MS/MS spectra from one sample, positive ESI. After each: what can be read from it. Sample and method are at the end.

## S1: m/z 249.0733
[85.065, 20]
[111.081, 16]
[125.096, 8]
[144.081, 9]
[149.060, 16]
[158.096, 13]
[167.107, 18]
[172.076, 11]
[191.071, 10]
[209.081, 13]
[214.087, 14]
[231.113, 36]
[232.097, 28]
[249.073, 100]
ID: Small ions: 144.081 C10H10N+, 125.096 C8H13O+, 111.081 C7H11O+, 85.065 C5H9O+. No formula scored well. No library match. Eluted at 81 s.

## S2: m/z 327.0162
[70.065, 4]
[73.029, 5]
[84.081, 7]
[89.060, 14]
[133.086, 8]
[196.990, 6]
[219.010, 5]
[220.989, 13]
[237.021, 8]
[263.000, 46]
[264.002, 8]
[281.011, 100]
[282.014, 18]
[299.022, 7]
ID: Mass differences fit CH2O2 to 281.011, CH2O2 + H2O to 263.000. Small ions: 89.060 C4H9O2+, 84.081 C5H10N+. No formula scored well. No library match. Eluted at 81 s.

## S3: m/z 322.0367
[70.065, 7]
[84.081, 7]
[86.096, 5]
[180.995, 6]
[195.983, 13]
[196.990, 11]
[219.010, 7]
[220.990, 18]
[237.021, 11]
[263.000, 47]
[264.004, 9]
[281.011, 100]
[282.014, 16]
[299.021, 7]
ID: Small ions: 86.096 C5H12N+, 84.081 C5H10N+, 70.065 C4H8N+. No formula scored well. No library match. Eluted at 86 s.

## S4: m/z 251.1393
[84.081, 7] C5H10N+
[97.065, 9] C6H9O+
[99.044, 8] C5H7O2+
[100.076, 7] C5H10NO+
[101.060, 13] C5H9O2+
[121.076, 11] C7H9N2+
[123.092, 15] C7H11N2+
[130.086, 8] C6H12NO2+
[133.076, 16] C8H9N2+
[137.046, 34]
[206.118, 13] C12H16NO2+ (loss of CH3NO)
[233.129, 9] C13H17N2O2+ (loss of H2O)
[234.160, 8]
[251.139, 100] precursor
ID: Best ion formula, uncertain: C13H19N2O3+. This scan alone may not settle the call. Eluted at 91 s.

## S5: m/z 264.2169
[71.049, 18] C4H7O+
[73.065, 28] C4H9O+
[93.070, 20] C7H9+
[95.086, 11] C7H11+
[97.065, 13] C6H9O+
[99.080, 13] C6H11O+
[116.071, 10]
[137.133, 10] C10H17+
[165.127, 16] C11H17O+ (loss of C2H13NO3)
[183.138, 100] C11H19O2+ (loss of C2H11NO2)
[184.142, 13]
[201.149, 68] C11H21O3+ (loss of C2H9NO)
[202.152, 11]
[219.159, 11] C11H23O4+ (loss of C2H7N)
ID: Ion C13H30NO4+, likely [M+NH4]+ of C13H26O4; structure open. Eluted at 136 s.

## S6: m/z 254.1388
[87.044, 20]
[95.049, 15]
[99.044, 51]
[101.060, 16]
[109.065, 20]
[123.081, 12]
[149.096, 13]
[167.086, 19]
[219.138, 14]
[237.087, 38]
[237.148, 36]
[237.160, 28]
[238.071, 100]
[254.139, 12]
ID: Best ion formula, uncertain: C13H20NO4+. Eluted at 137 s.

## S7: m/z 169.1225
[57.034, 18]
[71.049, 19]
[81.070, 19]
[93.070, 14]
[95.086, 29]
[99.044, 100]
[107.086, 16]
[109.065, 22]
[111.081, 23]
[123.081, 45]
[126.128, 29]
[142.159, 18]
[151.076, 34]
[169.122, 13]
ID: Mass differences fit C2H6O to 123.081. Small ions: 123.081 C8H11O+, 111.081 C7H11O+, 109.065 C7H9O+, 107.086 C8H11+, 99.044 C5H7O2+, 95.086 C7H11+, 93.070 C7H9+, 81.070 C6H9+, 71.049 C4H7O+, 57.034 C3H5O+. No formula scored well. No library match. Eluted at 138 s.

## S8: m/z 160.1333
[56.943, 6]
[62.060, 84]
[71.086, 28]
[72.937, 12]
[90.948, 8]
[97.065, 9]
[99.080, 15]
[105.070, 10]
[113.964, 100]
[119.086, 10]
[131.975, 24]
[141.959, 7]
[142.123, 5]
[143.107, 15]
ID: The ion is C8H18NO2+. Much of the strong signal is not assigned to this ion. Eluted at 148 s.

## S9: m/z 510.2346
[70.065, 13]
[84.081, 11]
[86.097, 18]
[211.076, 39] C14H11O2+
[235.076, 18] C16H11O2+
[237.091, 37] C16H13O2+
[249.091, 22] C17H13O2+
[253.086, 58] C16H13O3+
[259.112, 20] C19H15O+
[277.122, 89] C19H17O2+
[278.125, 18]
[295.133, 100]
[296.137, 20]
[313.144, 35] C19H21O4+
ID: Ion C25H36NO10+, likely [M+NH4]+ of C25H32O10; structure open. Eluted at 166 s.

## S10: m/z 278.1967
[59.050, 80] C3H7O+
[71.049, 12] C4H7O+
[81.070, 12] C6H9+
[99.044, 25] C5H7O2+
[107.086, 17] C8H11+
[109.065, 10] C7H9O+
[123.081, 13] C8H11O+
[125.096, 34] C8H13O+
[137.046, 100]
[140.107, 34]
[143.107, 27] C8H15O2+
[204.044, 10]
[207.138, 14] C13H19O2+ (loss of H9NO3)
[243.159, 18] C13H23O4+ (loss of H2O + NH3)
ID: The ion is C13H28NO5+. Eluted at 168 s.

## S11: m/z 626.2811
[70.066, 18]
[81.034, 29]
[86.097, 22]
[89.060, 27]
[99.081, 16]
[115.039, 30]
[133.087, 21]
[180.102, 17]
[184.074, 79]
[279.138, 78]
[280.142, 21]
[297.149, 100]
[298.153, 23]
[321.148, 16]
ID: Small ions: 133.087 C6H13O3+, 115.039 C5H7O3+, 99.081 C6H11O+, 89.060 C4H9O2+, 86.097 C5H12N+, 81.034 C5H5O+, 70.066 C4H8N+. No formula scored well. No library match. Eluted at 187 s.

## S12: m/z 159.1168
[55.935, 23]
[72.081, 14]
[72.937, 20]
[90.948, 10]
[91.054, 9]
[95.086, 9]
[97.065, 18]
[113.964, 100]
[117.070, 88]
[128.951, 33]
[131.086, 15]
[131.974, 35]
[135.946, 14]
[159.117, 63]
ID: The ion is C12H15+. This scan alone may not settle the call. Much of the strong signal is not assigned to this ion. Eluted at 204 s.

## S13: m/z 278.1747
[81.070, 29] C6H9+
[86.097, 100] C5H12N+
[93.070, 31] C7H9+
[95.086, 33] C7H11+
[99.044, 24] C5H7O2+
[107.086, 30] C8H11+
[119.086, 27] C9H11+
[121.101, 26] C9H13+
[123.081, 23] C8H11O+
[125.096, 43] C8H13O+
[157.050, 57]
[159.117, 25] C12H15+
[225.091, 23]
[278.175, 65] precursor
ID: Best ion formula, uncertain: C16H24NO3+. Eluted at 220 s.

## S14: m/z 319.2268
[81.070, 22] C6H9+
[93.070, 22] C7H9+
[95.086, 25] C7H11+
[97.065, 13] C6H9O+
[107.086, 27] C8H11+
[119.086, 15] C9H11+
[121.101, 16] C9H13+
[133.102, 19] C10H13+
[135.117, 15] C10H15+
[147.117, 17] C11H15+
[189.164, 16] C14H21+
[194.118, 100]
[301.155, 20]
[301.216, 25] C20H29O2+ (loss of H2O)
ID: The ion is C20H31O3+. Eluted at 222 s.

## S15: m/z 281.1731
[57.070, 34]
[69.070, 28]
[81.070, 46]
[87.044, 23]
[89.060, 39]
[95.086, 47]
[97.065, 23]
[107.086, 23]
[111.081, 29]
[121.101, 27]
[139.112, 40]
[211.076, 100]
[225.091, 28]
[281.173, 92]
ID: Small ions: 139.112 C9H15O+, 121.101 C9H13+, 111.081 C7H11O+, 107.086 C8H11+, 97.065 C6H9O+, 95.086 C7H11+, 89.060 C4H9O2+, 87.044 C4H7O2+, 81.070 C6H9+, 69.070 C5H9+, 57.070 C4H9+. No formula scored well. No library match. Eluted at 255 s.

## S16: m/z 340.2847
[81.070, 17] C6H9+
[93.070, 21] C7H9+
[95.086, 27] C7H11+
[105.034, 29] C7H5O+
[107.086, 18] C8H11+
[109.101, 29] C8H13+
[119.086, 29] C9H11+
[127.112, 30] C8H15O+
[133.102, 17] C10H13+
[137.096, 20] C9H13O+
[145.101, 30] C11H13+
[149.060, 100] C9H9O2+
[271.169, 26]
[289.180, 52]
ID: Best ion formula, uncertain: C20H38NO3+. Eluted at 255 s.

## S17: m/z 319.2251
[69.070, 18] C5H9+
[80.050, 22]
[81.070, 17] C6H9+
[83.086, 9] C6H11+
[93.070, 9] C7H9+
[95.086, 17] C7H11+
[105.070, 12] C8H9+
[107.086, 11] C8H11+
[109.101, 10] C8H13+
[119.086, 10] C9H11+
[121.101, 16] C9H13+
[135.117, 9] C10H15+
[137.060, 9] C8H9O2+
[319.225, 100] precursor
ID: Best ion formula, uncertain: C18H32NaO3+. This ion alone may not settle the call. Eluted at 270 s.

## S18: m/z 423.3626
[81.070, 21] C6H9+
[89.060, 18]
[90.977, 25]
[93.070, 21] C7H9+
[95.086, 29] C7H11+
[109.101, 46] C8H13+
[119.086, 22] C9H11+
[121.101, 17] C9H13+
[147.117, 23] C11H15+
[161.133, 20] C12H17+
[189.164, 17] C14H21+
[357.201, 100]
[405.352, 25] C30H45+ (loss of H2O)
[423.362, 42] precursor
ID: Best ion formula, uncertain: C30H47O+. Eluted at 295 s.

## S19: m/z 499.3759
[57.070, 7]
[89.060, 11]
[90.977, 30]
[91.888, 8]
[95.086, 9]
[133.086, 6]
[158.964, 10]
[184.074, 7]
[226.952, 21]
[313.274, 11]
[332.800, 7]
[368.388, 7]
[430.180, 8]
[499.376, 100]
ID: Small ions: 133.086 C6H13O3+, 95.086 C7H11+, 89.060 C4H9O2+, 57.070 C4H9+. No formula scored well. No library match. Eluted at 311 s.

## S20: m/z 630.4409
[57.070, 44] C4H9+
[71.086, 36] C5H11+
[73.065, 9] C4H9O+
[85.101, 44] C6H13+
[87.044, 22] C4H7O2+
[89.060, 100] C4H9O2+
[91.889, 8]
[103.039, 62] C4H7O3+
[103.042, 9]
[105.070, 13] C8H9+
[117.091, 9] C6H13O2+
[133.086, 43] C6H13O3+
[177.112, 8] C8H17O4+
[229.217, 7] C14H29O2+
ID: Tentatively CCCCCCCCCCOCCOCCOCCOCCOCCOCCOCCOCCOCCOCC(=O)O or a related isomer (C30H60O12, [M+NH4]+). Likely class: Carboxylic acids and derivatives. Eluted at 323 s.
Chance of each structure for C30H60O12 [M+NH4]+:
  CCCCCCCCCCOCCOCCOCCOCCOCCOCCOCCOCCOCCOCC(=O)O (0.68)
  something else (0.32)

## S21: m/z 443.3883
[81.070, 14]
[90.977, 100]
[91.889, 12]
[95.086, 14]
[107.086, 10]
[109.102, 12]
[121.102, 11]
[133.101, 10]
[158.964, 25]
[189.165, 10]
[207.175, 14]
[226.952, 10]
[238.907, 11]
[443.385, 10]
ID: The ion is C30H51O2+. Much of the strong signal is not assigned to this ion. Eluted at 396 s.

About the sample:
Organism or sample type: Homo sapiens
Acquired on: Q Exactive
Study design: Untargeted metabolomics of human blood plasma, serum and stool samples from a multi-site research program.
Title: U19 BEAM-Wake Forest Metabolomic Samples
